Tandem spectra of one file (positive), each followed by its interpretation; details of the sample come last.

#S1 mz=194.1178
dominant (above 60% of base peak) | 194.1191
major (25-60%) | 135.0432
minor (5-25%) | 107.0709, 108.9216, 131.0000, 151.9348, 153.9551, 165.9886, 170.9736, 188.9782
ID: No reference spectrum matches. Formula: undetermined. Precursor loses C3H9N to 135.0432. tR 1.3 min.

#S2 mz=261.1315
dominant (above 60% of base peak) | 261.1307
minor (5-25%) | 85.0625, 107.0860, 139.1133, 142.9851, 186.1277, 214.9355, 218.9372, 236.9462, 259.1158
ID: The ion is C10H22NaO6+. This ion alone may not settle the call. tR 1.5 min.

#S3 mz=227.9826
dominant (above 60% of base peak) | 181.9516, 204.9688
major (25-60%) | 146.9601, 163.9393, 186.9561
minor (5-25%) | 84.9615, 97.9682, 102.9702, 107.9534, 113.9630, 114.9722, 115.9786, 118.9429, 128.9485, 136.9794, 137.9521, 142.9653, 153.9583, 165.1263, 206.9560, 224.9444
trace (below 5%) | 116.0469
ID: Reads as inorganic or metal-containing ion. Confidence 0.80. tR 1.5 min.

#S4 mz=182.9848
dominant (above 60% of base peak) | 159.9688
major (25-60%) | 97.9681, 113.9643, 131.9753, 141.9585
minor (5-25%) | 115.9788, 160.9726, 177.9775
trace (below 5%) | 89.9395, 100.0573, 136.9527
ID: Reads as inorganic or metal-containing ion. Confidence 0.80. tR 1.5 min.

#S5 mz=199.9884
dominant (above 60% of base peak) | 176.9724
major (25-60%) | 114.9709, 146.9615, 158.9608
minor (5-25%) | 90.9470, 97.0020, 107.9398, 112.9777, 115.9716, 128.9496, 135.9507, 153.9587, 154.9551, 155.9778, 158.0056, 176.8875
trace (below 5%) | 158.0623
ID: Reads as inorganic or metal-containing ion. Confidence 0.80. tR 1.8 min.

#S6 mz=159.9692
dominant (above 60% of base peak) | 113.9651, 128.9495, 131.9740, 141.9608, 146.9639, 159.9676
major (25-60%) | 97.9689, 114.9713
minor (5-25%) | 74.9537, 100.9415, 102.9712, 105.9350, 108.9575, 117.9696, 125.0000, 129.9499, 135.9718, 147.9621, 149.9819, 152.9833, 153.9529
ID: Reads as inorganic or metal-containing ion. Confidence 0.80. tR 1.9 min.

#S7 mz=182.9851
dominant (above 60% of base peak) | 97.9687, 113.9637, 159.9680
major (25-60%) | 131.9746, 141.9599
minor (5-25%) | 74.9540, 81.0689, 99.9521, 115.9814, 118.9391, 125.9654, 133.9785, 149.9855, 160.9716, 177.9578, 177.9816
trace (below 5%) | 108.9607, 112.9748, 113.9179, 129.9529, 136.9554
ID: Reads as inorganic or metal-containing ion. Confidence 0.80. tR 2.0 min.

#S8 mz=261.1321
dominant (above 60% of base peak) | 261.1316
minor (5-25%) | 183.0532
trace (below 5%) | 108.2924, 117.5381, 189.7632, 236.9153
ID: Tentative composition C10H22NaO6+. This ion alone may not settle the call. tR 2.1 min.

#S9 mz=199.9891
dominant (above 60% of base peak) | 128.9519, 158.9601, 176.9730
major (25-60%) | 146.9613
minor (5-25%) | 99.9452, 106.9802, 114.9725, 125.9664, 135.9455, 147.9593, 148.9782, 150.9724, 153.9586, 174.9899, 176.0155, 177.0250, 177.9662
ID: Reads as inorganic or metal-containing ion. Confidence 0.80. tR 2.3 min.

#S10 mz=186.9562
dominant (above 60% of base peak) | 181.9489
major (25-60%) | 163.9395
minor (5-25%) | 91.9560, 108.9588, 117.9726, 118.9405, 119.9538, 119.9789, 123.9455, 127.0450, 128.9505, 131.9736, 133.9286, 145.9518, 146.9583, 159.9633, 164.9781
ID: Reads as inorganic or metal-containing ion. This scan alone may not settle the call. Confidence 0.78. tR 2.4 min.

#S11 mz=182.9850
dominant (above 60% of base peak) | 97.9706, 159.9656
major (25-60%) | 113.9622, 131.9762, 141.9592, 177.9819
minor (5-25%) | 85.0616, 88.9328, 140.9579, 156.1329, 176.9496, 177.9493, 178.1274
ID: Reads as inorganic or metal-containing ion. Confidence 0.80. tR 2.5 min.

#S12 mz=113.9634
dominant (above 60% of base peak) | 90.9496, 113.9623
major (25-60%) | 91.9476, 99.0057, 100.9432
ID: Reads as inorganic or metal-containing ion. This scan alone may not settle the call. Confidence 0.67. tR 2.9 min.

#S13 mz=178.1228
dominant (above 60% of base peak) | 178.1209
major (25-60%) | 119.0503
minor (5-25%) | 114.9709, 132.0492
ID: The ion is C11H16NO+. This scan alone may not settle the call. tR 2.9 min.

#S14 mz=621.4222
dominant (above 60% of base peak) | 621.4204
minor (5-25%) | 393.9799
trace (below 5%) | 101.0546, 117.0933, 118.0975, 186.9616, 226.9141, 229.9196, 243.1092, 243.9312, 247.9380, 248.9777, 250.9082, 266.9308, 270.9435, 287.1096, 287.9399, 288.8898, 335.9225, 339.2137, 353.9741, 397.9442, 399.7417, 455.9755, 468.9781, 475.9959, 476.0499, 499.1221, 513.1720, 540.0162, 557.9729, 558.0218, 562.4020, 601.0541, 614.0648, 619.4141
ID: Tentative composition C30H62NaO11+. This ion alone may not settle the call. tR 3.2 min.

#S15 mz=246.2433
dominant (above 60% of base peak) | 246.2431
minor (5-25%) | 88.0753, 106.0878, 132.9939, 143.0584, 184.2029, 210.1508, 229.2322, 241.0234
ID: Tentative composition C14H32NO2+. tR 3.2 min.

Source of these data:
Mass spectrometer: maXis
Study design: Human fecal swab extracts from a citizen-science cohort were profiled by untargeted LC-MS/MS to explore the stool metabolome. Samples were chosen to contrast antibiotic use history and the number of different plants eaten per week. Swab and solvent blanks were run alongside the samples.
Run details: run type: blank
Dataset: AMG 500 09202016
Tags: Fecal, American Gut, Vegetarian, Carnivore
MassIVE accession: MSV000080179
